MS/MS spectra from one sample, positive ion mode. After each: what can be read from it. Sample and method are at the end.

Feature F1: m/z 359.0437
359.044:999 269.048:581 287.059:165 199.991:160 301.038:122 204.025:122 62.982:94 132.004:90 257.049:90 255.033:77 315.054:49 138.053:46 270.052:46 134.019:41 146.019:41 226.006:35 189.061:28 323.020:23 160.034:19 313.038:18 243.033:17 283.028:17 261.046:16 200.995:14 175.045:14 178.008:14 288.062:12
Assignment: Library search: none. Tentative formulas, best first: C14H15O9S+ (68% of fragment height). It comes off at 18 s.

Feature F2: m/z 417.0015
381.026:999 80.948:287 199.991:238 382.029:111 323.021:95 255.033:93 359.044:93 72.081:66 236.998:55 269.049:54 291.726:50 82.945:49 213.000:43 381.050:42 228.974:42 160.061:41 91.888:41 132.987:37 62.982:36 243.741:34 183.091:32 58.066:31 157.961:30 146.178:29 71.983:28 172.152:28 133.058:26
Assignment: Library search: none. No confident formula. Neutral losses: HCl to 381.026. Fragments with one fitting formula: 72.081 C4H10N+. It comes off at 19 s.

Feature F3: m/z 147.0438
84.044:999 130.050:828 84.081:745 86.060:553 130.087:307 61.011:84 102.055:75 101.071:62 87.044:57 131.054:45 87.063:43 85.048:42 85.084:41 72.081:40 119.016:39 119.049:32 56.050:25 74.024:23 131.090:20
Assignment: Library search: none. No confident formula. Fragments with one fitting formula: 86.060 C4H8NO+, 84.081 C5H10N+, 84.044 C4H6NO+. It comes off at 23 s.

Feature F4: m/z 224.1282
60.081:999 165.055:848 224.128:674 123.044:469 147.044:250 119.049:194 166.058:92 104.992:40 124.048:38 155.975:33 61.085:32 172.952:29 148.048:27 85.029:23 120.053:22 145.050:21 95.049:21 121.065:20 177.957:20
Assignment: Likely tyrosine betaine, C[N+](C)(C)C(Cc1ccc(O)cc1)C(=O)O (C12H18NO3, [M]+). Class: Carboxylic acids and derivatives. Confidence 0.74. It comes off at 23 s.
Possible structures for C12H18NO3 [M]+ (probability): tyrosine betaine, C[N+](C)(C)C(Cc1ccc(O)cc1)C(=O)O, p=0.74 | other, p=0.26
Assigned peaks: m/z 60.081 C3H10N+ protonated trimethylamine | m/z 119.049 C8H7O+ | m/z 123.044 C7H7O2+ | m/z 147.044 C9H7O2+ | m/z 165.055 C9H9O3+ | m/z 224.128 C12H18NO3+ precursor

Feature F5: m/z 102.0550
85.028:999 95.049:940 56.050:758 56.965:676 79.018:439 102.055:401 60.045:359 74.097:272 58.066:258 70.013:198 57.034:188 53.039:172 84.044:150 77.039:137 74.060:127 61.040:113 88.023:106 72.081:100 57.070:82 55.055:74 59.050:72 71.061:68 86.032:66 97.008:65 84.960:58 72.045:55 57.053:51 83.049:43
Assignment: The ion is C4H8NO2+. Possibly formed in the source. It comes off at 29 s.

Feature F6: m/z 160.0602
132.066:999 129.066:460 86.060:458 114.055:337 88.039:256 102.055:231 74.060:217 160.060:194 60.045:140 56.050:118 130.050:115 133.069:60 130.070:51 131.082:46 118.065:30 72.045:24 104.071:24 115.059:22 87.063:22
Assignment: The ion is C6H10NO4+. Confidence 0.98. It comes off at 55 s.
Possible structures (probability): N-(2-hydroxyethyl)iminodiacetic acid, O=C(O)CN(CCO)CC(=O)O as [M+H-H2O]+, p=0.26 | 2-(2-oxomorpholin-4-yl)acetic acid, O=C(O)CN1CCOC(=O)C1 as [M+H]+, p=0.05 | other, p=0.69
Assigned peaks: m/z 56.050 C3H6N+ | m/z 60.045 C2H6NO+ | m/z 74.060 C3H8NO+ | m/z 86.060 C4H8NO+ | m/z 88.039 C3H6NO2+ | m/z 102.055 C4H8NO2+ | m/z 114.055 C5H8NO2+ | m/z 130.050 C5H8NO3+ | m/z 132.066 C5H10NO3+ | m/z 160.060 C6H10NO4+ precursor

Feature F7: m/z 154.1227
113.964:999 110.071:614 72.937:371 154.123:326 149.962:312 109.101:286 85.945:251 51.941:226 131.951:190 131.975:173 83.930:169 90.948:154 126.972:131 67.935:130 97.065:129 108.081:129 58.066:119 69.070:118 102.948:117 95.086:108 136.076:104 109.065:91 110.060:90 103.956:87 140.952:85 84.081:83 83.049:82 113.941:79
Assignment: Reads as inorganic or metal-containing ion. This scan alone may not settle the call. Confidence 0.78. It comes off at 83 s.

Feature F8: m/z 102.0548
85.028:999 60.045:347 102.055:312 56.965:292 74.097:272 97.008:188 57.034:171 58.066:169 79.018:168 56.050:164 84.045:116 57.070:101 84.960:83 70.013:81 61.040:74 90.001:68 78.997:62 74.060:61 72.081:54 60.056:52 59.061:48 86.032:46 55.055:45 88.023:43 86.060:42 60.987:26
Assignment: Ion C4H8NO2+, likely [M+H]+ of C4H7NO2; structure open. Confidence 0.81. It comes off at 99 s.
Assigned peaks: m/z 56.050 C3H6N+ | m/z 57.034 C3H5O+ | m/z 58.066 C3H8N+ | m/z 60.045 C2H6NO+ | m/z 74.060 C3H8NO+ | m/z 84.045 C4H6NO+ | m/z 85.028 C4H5O2+ | m/z 102.055 C4H8NO2+ precursor

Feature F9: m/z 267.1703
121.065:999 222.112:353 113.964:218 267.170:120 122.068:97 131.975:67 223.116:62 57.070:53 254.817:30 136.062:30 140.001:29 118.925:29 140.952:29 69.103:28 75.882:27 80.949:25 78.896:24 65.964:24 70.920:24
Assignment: Best ion formula, uncertain: C14H23N2O3+. Another ion of the same compound would help confirm this. Confidence 0.66. It comes off at 133 s.
Assigned peaks: m/z 57.070 C4H9+ | m/z 121.065 C8H9O+ | m/z 222.112 C12H16NO3+ | m/z 267.170 C14H23N2O3+ precursor

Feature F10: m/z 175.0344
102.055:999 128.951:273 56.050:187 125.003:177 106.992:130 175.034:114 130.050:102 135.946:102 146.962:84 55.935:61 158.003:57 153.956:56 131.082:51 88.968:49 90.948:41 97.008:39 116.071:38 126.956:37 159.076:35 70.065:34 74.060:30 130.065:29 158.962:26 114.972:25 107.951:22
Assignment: Reads as inorganic or metal-containing ion. This scan alone may not settle the call. Confidence 0.78. It comes off at 138 s.

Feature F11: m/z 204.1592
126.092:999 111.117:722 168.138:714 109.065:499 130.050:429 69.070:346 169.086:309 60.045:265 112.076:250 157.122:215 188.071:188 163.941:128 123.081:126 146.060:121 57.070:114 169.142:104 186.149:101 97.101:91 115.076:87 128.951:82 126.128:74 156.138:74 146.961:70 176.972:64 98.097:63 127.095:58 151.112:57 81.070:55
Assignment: Ion C10H22NO3+, likely [M+H]+ of C10H21NO3; structure open. Confidence 0.80. It comes off at 139 s.
Assigned peaks: m/z 57.070 C4H9+ | m/z 60.045 C2H6NO+ | m/z 69.070 C5H9+ | m/z 81.070 C6H9+ | m/z 97.101 C7H13+ | m/z 98.097 C6H12N+ | m/z 109.065 C7H9O+ | m/z 111.117 C8H15+ | m/z 112.076 C6H10NO+ | m/z 115.076 C6H11O2+ | m/z 123.081 C8H11O+ | m/z 126.092 C7H12NO+ | m/z 126.128 C8H16N+ | m/z 151.112 C10H15O+ | m/z 156.138 C9H18NO+ | m/z 157.122 C9H17O2+ | m/z 168.138 C10H18NO+ | m/z 186.149 C10H20NO2+

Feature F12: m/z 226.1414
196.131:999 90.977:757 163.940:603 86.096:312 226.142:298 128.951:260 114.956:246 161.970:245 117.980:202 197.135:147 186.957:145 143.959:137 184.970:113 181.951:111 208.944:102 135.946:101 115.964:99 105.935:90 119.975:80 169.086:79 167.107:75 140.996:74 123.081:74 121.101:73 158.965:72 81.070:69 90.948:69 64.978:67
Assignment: The ion is C10H21NNaO3+. Another ion of the same compound would help confirm this. Much of the strong signal is not assigned to this ion. It comes off at 142 s.

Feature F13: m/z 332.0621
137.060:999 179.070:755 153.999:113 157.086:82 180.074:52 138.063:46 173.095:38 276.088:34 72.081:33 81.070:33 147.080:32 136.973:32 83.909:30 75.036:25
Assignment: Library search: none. Tentative formulas, best first: C13H18NO5S2+ (74% of fragment height). It comes off at 152 s.

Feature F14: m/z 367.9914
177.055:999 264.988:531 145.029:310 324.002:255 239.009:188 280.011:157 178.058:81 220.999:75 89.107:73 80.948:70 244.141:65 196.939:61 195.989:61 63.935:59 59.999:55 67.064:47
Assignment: Reads as metal adduct ion. This scan alone may not settle the call. Confidence 0.77. It comes off at 154 s.

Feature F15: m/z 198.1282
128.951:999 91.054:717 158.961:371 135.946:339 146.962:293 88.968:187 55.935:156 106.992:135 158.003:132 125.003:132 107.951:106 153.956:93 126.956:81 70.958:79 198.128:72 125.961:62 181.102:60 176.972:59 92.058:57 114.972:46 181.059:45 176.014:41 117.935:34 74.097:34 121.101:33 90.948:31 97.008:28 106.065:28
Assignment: The ion is C14H16N+. Much of the strong signal is not assigned to this ion. It comes off at 162 s.

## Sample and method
Organism: Homo sapiens
Instrument: Q Exactive
Study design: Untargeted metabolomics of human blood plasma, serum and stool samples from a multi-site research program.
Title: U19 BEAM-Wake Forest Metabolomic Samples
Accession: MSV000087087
